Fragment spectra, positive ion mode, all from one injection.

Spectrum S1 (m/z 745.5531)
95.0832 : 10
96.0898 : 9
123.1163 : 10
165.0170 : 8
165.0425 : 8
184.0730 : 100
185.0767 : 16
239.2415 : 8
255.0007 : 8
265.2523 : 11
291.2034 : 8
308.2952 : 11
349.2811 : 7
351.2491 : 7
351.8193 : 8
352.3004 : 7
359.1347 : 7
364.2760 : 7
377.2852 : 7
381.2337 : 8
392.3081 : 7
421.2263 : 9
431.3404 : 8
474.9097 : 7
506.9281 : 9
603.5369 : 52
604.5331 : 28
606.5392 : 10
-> Mass differences fit C2H8NO4P to 604.5331. Small ions: 123.1163 C9H15+. No confident formula. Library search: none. RT 8.7 min.

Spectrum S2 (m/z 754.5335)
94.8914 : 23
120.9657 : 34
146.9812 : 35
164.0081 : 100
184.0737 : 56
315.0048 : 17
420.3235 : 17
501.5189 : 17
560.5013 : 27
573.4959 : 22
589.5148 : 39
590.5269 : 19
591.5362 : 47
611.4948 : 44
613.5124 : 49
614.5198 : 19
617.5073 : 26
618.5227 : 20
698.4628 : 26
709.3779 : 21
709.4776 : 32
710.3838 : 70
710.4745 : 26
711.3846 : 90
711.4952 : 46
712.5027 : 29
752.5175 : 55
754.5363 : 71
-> Tentative composition C40H78NNaO8P+. This scan alone may not settle the call. RT 13.1 min.
Peak formulas, by exact mass: 146.9812 C2H5NaO4P+; 164.0081 C2H8NNaO4P+; 420.3235 C22H47NO4P+; 591.5362 C38H71O4+; 613.5124 C38H70NaO4+; 614.5198 C34H74NNaO4P+; 618.5227 C35H73NO5P+; 709.4776 C38H71NaO8P+; 710.4745 C37H70NNaO8P+; 711.4952 C38H73NaO8P+; 754.5363 C40H78NNaO8P+ (precursor)

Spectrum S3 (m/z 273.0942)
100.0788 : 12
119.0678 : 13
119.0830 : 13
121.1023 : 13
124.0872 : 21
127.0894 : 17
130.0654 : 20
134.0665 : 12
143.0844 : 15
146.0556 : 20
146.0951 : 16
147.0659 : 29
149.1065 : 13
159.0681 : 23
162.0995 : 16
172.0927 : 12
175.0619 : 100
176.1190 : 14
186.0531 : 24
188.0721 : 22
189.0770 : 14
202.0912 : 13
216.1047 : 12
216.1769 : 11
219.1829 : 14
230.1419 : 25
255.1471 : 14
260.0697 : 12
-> Small ions: 121.1023 C9H13+. No confident formula. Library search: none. RT 11.2 min.

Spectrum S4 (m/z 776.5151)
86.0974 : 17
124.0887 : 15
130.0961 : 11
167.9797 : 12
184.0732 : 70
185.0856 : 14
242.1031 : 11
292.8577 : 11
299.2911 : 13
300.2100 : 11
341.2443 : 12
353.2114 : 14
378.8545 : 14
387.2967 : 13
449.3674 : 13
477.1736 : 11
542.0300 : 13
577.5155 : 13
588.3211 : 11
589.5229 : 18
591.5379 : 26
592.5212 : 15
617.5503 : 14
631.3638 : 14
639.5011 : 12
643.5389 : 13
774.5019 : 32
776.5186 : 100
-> Small ions: 130.0961 C5H12N3O+, 86.0974 C5H12N+. No confident formula. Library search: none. RT 13.1 min.

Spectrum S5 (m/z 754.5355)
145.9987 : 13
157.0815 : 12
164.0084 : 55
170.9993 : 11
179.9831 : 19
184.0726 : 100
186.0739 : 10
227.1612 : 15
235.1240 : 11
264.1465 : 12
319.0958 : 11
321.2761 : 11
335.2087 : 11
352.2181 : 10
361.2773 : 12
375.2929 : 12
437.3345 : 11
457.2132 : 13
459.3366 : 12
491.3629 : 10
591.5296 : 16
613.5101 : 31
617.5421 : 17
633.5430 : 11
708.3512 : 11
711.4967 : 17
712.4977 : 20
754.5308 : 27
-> Tentative composition C40H78NNaO8P+. RT 8.6 min.
Peak formulas, by exact mass: 164.0084 C2H8NNaO4P+; 186.0739 C6H13NNaO4+; 227.1612 C11H24NaO3+; 361.2773 C26H35N+•; 375.2929 C27H37N+•; 491.3629 C28H53NaO3P+; 633.5430 C38H74NaO5+; 711.4967 C38H73NaO8P+; 754.5308 C40H78NNaO8P+ (precursor)

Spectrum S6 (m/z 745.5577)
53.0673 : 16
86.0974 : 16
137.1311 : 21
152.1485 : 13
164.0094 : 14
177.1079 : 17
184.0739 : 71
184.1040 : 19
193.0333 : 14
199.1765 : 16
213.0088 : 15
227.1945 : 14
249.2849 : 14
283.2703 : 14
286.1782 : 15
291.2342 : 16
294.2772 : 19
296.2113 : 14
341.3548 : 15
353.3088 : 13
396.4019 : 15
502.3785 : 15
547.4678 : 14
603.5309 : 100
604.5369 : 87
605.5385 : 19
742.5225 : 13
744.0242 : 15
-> Mass differences fit C2H8NO4P to 604.5369. Small ions: 86.0974 C5H12N+. No confident formula. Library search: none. RT 10.8 min.

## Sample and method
Sample origin: Pseudomonas aeruginosa
MS platform: maXis
Treatment: no bicarbonate (control)
Strain: PACF09
Project: Bicarbonate and Pseudomonas 3D
Tags: 3D Microbial culture
